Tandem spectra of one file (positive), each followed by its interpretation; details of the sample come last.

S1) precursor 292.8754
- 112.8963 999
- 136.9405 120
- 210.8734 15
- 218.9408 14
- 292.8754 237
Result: Probably not a sample metabolite as such: salt cluster ion, C2H6O6ClPNaK2+. Elutes at 0.4 min.

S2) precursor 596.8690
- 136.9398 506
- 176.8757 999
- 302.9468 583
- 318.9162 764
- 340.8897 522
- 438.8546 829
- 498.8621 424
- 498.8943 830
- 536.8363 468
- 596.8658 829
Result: Reads as inorganic or metal-containing ion. Elutes at 0.4 min.

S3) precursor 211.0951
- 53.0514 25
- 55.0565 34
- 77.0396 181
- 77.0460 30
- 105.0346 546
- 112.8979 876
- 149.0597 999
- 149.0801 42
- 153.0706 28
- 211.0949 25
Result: [M+H]+ of C11H14O4; best candidate, uncertain: 2-(2-Hydroxyethoxy)ethyl benzoate, O=C(OCCOCCO)c1ccccc1. Likely class: Benzene and substituted derivatives. Elutes at 0.5 min.
Ranked candidates for C11H14O4 [M+H]+: 2-(2-Hydroxyethoxy)ethyl benzoate, O=C(OCCOCCO)c1ccccc1 0.59 | 2-(methoxymethoxy)ethyl benzoate, COCOCCOC(=O)c1ccccc1 0.23 | something else 0.18
Peak formulas, by exact mass: 77.0396 C6H5+ | 105.0346 C7H5O+ | 149.0597 C9H9O2+ (C2H6O2 lost) | 211.0949 precursor

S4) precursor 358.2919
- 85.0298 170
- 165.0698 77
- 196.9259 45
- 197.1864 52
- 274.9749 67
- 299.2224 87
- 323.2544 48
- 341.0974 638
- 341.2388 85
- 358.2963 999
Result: The ion is C20H40NO4+. Elutes at 0.7 min.

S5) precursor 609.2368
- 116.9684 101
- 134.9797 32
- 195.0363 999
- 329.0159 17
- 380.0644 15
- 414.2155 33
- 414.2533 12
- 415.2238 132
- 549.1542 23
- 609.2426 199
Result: Candidate ion formulas, none certain: C29H36F3N4O5S+ (score 0.11, explains 100%). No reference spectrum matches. Elutes at 0.7 min.

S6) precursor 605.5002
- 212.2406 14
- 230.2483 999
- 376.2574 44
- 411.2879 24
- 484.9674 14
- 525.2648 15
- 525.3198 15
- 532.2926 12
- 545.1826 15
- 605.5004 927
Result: Candidate ion formulas, none certain: C40H65N2O2+ (score 0.16, explains 42%). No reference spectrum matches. Elutes at 0.8 min.

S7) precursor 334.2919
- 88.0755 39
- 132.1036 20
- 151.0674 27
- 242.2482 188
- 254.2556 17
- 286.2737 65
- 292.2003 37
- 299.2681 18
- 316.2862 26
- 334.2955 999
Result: Ion C18H40NO4+, likely [M+H]+ of C18H39NO4; structure open. A better scan would help confirm this. Elutes at 0.8 min.
Ranked candidates for C18H39NO4 [M+H]+: CCCCCCCCCCCC[N+]([O-])(CCO)CCOCCO (in silico) 0.10 | 3-[2,3-dihydroxypropyl(dodecyl)amino]propane-1,2-diol, CCCCCCCCCCCCN(CC(O)CO)CC(O)CO 0.10 | something else 0.80
Peak formulas, by exact mass: 88.0755 C4H10NO+ | 242.2482 C15H32NO+ (C3H8O3 lost) | 286.2737 C17H36NO2+ (CH4O2 lost) | 316.2862 C18H38NO3+ (H2O lost) | 334.2955 precursor

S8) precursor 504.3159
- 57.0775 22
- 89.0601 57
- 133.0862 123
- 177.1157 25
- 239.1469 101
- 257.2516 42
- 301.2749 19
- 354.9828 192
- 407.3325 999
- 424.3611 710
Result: Mass differences fit SO3 to 424.3611. Fragments with one fitting formula: 89.0601 C4H9O2+. Candidate ion formulas, none certain: C26H50NO4S2+ (score 0.30, explains 78%). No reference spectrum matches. Elutes at 1.0 min.

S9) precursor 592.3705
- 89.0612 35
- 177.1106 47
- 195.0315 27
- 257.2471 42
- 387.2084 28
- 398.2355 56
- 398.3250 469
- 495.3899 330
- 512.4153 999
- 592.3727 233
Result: Ion formula probably C26H58NO11S+. Elutes at 1.1 min.

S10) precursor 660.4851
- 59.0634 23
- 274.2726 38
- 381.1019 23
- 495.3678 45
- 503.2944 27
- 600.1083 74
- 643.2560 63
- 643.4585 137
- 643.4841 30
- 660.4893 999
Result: Ion formula probably C32H70NO12+. This spectrum alone may not be enough to confirm it. Elutes at 1.1 min.

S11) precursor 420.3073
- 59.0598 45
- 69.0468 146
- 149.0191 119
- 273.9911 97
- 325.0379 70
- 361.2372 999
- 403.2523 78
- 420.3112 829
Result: Ion C23H43NNaO4+, likely [M+Na]+ of C23H43NO4; structure open. Likely class: Fatty Acyls. Elutes at 1.2 min.
Peak formulas, by exact mass: 361.2372 C20H34NaO4+ (C3H9N lost) | 420.3112 precursor

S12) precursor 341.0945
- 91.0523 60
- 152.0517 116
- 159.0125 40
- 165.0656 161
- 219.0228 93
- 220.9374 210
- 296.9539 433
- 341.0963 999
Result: Ion formula probably C19H18O4P+. A better scan would help confirm this. Elutes at 1.4 min.

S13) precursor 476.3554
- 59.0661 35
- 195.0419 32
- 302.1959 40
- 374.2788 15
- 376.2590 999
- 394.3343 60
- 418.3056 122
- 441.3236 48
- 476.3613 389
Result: Ion formula probably C23H51NNaO7+. This ion alone may not settle the call. Elutes at 1.4 min.

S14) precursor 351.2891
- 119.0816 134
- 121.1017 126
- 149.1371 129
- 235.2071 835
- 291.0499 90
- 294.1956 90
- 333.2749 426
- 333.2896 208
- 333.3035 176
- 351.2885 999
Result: Ion formula probably C22H39O3+. Elutes at 1.5 min.

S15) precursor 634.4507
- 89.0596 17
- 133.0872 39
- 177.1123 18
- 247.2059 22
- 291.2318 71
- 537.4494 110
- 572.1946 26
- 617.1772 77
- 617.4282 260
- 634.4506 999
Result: Likely Nonoxynol-9, CCCCCCCCCc1ccc(OCCOCCOCCOCCOCCOCCOCCOCCOCCO)cc1 (C33H60O10, [M+NH4]+). Elutes at 1.5 min.
Ranked candidates for C33H60O10 [M+NH4]+: Nonoxynol-9, CCCCCCCCCc1ccc(OCCOCCOCCOCCOCCOCCOCCOCCOCCO)cc1 0.70 | CCC(C)CCC(CC)c1ccc(OCCOCCOCCOCCOCCOCCOCCOCCOCCO)cc1 0.06 | CCC(C)CC(C)(CC)c1ccc(OCCOCCOCCOCCOCCOCCOCCOCCOCCO)cc1 0.05 | CCCCCCC(C)(C)c1ccc(OCCOCCOCCOCCOCCOCCOCCOCCOCCO)cc1 0.04 | something else 0.15
Peak formulas, by exact mass: 89.0596 C4H9O2+ from *CCOCCO | 133.0872 C6H13O3+ from *CCOCCOCCO | 177.1123 C8H17O4+ from *CCOCCOCCOCCO | 247.2059 C17H27O+ from *CCOc1ccc(CCCCCCCCC)cc1 | 291.2318 C19H31O2+ from *CCOCCOc1ccc(CCCCCCCCC)cc1 | 617.4282 C33H61O10+ (NH3 lost) | 634.4506 precursor

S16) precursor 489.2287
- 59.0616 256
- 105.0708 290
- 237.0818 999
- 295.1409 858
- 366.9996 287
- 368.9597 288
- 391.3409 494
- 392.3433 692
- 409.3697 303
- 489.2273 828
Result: Fragments with one fitting formula: 105.0708 C8H9+, 59.0616 C2H7N2+. Formula: undetermined. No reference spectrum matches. Elutes at 1.5 min.

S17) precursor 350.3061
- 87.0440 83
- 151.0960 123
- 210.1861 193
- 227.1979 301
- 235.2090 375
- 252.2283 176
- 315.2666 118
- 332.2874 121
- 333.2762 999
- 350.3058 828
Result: Fragments with one fitting formula: 87.0440 C4H7O2+. Formula: undetermined. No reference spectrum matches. Elutes at 1.7 min.

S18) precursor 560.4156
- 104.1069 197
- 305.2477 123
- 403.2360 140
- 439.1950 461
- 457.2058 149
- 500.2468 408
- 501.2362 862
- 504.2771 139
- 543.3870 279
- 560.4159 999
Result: The ion is C30H58NO8+. Elutes at 1.8 min.

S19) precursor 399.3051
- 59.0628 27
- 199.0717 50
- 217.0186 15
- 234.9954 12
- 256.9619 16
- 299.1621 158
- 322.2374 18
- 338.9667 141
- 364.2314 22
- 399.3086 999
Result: The ion is C21H44NaO5+. This ion alone may not settle the call. Elutes at 1.9 min.

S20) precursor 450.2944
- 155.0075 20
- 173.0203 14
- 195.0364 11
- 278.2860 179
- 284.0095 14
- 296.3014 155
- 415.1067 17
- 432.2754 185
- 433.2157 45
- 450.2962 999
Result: Ion formula probably C22H45NO6P+. Elutes at 1.9 min.

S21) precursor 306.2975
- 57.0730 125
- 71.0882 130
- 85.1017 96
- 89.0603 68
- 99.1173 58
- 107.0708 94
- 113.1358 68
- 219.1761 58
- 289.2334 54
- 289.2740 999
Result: Mass differences fit NH3 to 289.2740. Fragments with one fitting formula: 99.1173 C7H15+, 89.0603 C4H9O2+, 85.1017 C6H13+. Formula: undetermined. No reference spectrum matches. Elutes at 2.0 min.

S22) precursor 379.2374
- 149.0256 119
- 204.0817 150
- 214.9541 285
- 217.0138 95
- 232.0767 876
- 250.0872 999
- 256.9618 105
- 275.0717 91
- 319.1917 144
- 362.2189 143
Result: Candidate ion formulas, none certain: C24H31N2O2+ (score 0.17, explains 32%). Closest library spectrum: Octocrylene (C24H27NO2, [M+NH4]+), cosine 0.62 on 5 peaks; too weak to name it. Elutes at 2.2 min.

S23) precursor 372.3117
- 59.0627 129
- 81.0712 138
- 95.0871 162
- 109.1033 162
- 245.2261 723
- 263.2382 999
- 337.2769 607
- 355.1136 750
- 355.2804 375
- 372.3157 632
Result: Mass differences fit H2O + NH3 to 337.2769. Fragments with one fitting formula: 81.0712 C6H9+. Formula: undetermined. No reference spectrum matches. Elutes at 2.4 min.

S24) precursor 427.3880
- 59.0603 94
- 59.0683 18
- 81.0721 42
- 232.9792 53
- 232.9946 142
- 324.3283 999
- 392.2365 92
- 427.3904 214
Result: [M+H]+ of C25H50N2O3; a weak lead is carboxymethyl-dimethyl-[3-(octadecanoylamino)propyl]azanium, CCCCCCCCCCCCCCCCCC(=O)NCCC[N+](C)(C)CC(=O)[O-] or something close to it. Elutes at 2.4 min.
Ranked candidates for C25H50N2O3 [M+H]+: carboxymethyl-dimethyl-[3-(octadecanoylamino)propyl]azanium, CCCCCCCCCCCCCCCCCC(=O)NCCC[N+](C)(C)CC(=O)[O-] 0.53 | something else 0.47
Peak formulas, by exact mass: 59.0603 C2H7N2+ | 324.3283 C21H42NO+ | 427.3904 precursor

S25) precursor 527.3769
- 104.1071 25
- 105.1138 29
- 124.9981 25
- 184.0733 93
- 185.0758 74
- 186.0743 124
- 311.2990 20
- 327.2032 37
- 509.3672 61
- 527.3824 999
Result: Fragments with one fitting formula: 105.1138 C3H13N4+, 104.1071 C5H14NO+. Often a marker: 104.1071 (choline); isomers are possible. Formula: undetermined. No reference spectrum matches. Elutes at 2.4 min.

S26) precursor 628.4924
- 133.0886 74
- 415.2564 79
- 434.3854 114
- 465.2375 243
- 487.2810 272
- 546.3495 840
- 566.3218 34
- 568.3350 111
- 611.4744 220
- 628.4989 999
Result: Ion formula probably C32H70NO10+. Elutes at 2.4 min.

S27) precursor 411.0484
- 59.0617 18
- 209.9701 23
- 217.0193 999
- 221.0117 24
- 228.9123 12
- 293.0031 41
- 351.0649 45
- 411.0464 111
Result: Candidate ion formulas, none certain: C16H15N2O9S+ (score 0.23, explains 94%); C13H19N2O9S2+ (score 0.12, explains 100%). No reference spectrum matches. Elutes at 2.6 min.

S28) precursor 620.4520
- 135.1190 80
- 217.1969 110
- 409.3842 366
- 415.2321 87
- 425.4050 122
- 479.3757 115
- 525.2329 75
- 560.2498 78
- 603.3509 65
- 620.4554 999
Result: Formula: undetermined. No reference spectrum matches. Elutes at 2.9 min.

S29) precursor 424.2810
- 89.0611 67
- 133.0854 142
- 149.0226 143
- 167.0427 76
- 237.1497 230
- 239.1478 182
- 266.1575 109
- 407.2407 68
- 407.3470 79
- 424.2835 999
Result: Fragments with one fitting formula: 89.0611 C4H9O2+. Often a marker: 89.0611 (polyethylene glycol unit); isomers are possible. Candidate ion formulas, none certain: C20H43NO6P+ (score 0.24, explains 59%). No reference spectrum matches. Elutes at 3.1 min.

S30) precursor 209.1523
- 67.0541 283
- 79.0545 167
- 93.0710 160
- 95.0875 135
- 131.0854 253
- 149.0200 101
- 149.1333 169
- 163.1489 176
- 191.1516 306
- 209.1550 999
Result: The ion is C13H21O2+. Elutes at 3.1 min.
Peak formulas, by exact mass: 67.0541 C5H7+ | 79.0545 C6H7+ | 93.0710 C7H9+ | 131.0854 C10H11+ (C3H10O2 lost) | 149.1333 C11H17+ (C2H4O2 lost) | 163.1489 C12H19+ (CH2O2 lost) | 209.1550 precursor

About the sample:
Source: Mus musculus
Method: positive ion mode
Health: diabetic
Material: Sciatic Nerve
Genotype: db/db diabetic
Title: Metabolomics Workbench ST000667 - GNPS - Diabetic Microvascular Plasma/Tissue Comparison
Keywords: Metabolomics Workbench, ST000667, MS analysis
